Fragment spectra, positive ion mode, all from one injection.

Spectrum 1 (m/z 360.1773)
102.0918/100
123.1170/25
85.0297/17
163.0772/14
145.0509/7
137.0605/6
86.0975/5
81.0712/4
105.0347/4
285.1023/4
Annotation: By mass alone: 137.0605 C8H9O2+, 123.1170 C9H15+, 102.0918 C5H12NO+. No formula scored well. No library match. RT 1.3 min.

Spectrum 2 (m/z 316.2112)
102.0918/100 "C5H12NO+"
316.2116/52 "C16H30NO5+ (precursor)"
123.1171/26 "C9H15+ loss of C7H15NO5"
265.1436/18
212.1644/9 "C12H22NO2+ loss of C4H8O3"
99.0446/8 "C5H7O2+"
81.0705/8 "C6H9+"
149.0598/7 "C9H9O2+ loss of C7H21NO3"
193.1412/7
197.0805/6
Annotation: Tentative composition C16H30NO5+. This scan alone may not settle the call. RT 2.0 min.

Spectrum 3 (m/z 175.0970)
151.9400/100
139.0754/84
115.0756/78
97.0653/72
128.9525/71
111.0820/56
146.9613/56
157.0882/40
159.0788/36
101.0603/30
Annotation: Ion formula C8H15O4+; adduct and structure open. This scan alone may not settle the call. Much of the strong signal is not assigned to this ion. RT 0.5 min.

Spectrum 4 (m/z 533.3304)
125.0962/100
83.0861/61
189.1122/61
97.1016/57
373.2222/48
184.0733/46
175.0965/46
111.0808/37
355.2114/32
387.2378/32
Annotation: By mass alone: 111.0808 C7H11O+, 97.1016 C7H13+, 83.0861 C6H11+. No formula scored well. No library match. RT 4.5 min.

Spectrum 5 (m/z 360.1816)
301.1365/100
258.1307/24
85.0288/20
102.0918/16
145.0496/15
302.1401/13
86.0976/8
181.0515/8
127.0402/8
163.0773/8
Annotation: By mass alone: 102.0918 C5H12NO+, 85.0288 C4H5O2+. No formula scored well. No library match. RT 0.7 min.

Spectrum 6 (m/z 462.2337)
265.1432/100 "C15H21O4+ loss of C6H15NO6"
247.1325/41 "C15H19O3+"
266.1468/21
175.0755/12 "C11H11O2+"
203.1099/11
135.0821/10
217.1255/8
229.1260/8
175.1136/8
161.0979/8
Annotation: Tentative composition C21H36NO10+. The call may need more than this one scan. RT 1.6 min.
Ranked candidates for C21H32O10 [M+NH4]+: 0.13 Cc1ccc(C(C)C)c(OC2OC(COC3OCC(O)(CO)C3O)C(O)C(O)C2O)c1; 0.03 Cc1ccc(C(C)C)cc1OC1OC(COC2OCC(O)(CO)C2O)C(O)C(O)C1O (in silico); 0.84 not listed

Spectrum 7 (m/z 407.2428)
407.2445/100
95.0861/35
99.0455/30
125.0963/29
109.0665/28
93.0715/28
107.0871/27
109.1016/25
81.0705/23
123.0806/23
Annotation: Tentative composition C23H35O6+. Another ion of the same compound would help confirm this. RT 4.4 min.

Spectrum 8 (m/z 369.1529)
369.1517/100 "C16H26NaO8+ (precursor)"
223.0942/12 "C10H16NaO4+ loss of C6H10O4"
99.0455/6
123.0806/6
95.0860/6 "C7H11+"
81.0706/5 "C6H9+"
183.1017/5 "C10H15O3+ loss of C6H11NaO5"
169.0473/5 "C6H10NaO4+"
109.0653/5 "C7H9O+"
95.0497/5 "C6H7O+"
Annotation: Tentative composition C16H26NaO8+. Another ion of the same compound would help confirm this. RT 3.5 min.

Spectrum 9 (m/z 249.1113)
249.1116/100 "C14H17O4+ (precursor)"
159.0804/20 "C11H11O+ loss of C3H6O3"
187.0756/15 "C12H11O2+ loss of C2H6O2"
131.0854/12 "C10H11+ loss of C4H6O4"
189.0909/10 "C12H13O2+ loss of C2H4O2"
109.0650/9 "C7H9O+ loss of C7H8O3"
161.0961/8 "C11H13O+ loss of C3H4O3"
204.0782/8 "C12H12O3+•"
145.1009/7 "C11H13+ loss of C3H4O4"
121.0653/7 "C8H9O+ loss of C6H8O3"
Annotation: Tentative composition C14H17O4+. RT 2.1 min.

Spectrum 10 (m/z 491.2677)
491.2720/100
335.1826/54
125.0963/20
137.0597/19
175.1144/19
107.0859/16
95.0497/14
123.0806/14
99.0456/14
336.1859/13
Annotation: By mass alone: 107.0859 C8H11+, 95.0497 C6H7O+. No formula scored well. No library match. RT 4.0 min.

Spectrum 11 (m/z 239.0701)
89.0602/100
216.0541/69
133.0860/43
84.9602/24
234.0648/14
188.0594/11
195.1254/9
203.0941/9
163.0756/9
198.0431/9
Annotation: Probably not a sample metabolite as such: calcium adduct ion, CaC9H15N2O3+. RT 1.1 min.

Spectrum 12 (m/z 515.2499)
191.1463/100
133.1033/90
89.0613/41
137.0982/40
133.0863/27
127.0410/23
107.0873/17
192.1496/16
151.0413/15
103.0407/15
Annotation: Tentative composition C25H39O11+. The call may need more than this one scan. Much of the strong signal is not assigned to this ion. RT 3.0 min.

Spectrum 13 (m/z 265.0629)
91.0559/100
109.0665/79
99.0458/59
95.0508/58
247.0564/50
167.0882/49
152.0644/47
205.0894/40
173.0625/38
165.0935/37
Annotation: No formula scored well. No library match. RT 3.2 min.

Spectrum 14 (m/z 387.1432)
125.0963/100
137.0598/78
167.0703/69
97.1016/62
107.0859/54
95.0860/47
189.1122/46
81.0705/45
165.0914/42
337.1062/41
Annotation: Candidate ion formulas, none certain: C21H23O7+ 0.80. Top candidate: [M+H]+ of C21H22O7. Under C21H23O7+: peaks explained: 337.1062 C20H17O5+, 189.1122 C9H17O4+, 167.0703 C9H11O3+, 165.0914 C10H13O2+, 137.0598 C8H9O2+, 107.0859 C8H11+, 97.1016 C7H13+, 95.0860 C7H11+, 81.0705 C6H9+. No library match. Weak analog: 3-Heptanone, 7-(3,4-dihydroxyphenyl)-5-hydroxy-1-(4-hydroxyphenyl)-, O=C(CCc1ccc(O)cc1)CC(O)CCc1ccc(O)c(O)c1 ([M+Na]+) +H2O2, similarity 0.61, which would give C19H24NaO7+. RT 3.9 min.

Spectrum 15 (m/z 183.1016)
125.0599/100 "C7H9O2+ loss of C3H6O"
113.9640/97
123.0806/73
165.0910/73 "C10H13O2+ loss of H2O"
153.0546/67 "C8H9O3+ loss of C2H6"
137.0961/63 "C9H13O+ loss of CH2O2"
137.0597/61 "C8H9O2+ loss of C2H6O"
99.0445/49 "C5H7O2+ loss of C5H8O"
95.0860/48 "C7H11+ loss of C3H4O3"
183.1020/41 "C10H15O3+ (precursor)"
Annotation: Likely formula C10H14O3 ([M+H]+, ion C10H15O3+). RT 2.1 min.

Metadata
Source given for the study: environmental samples
Mass spectrometer: Q-Exactive
Preparation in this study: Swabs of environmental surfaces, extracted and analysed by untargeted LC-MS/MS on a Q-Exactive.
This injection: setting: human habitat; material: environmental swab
Project: MS Human Habitat Group 2
Tags: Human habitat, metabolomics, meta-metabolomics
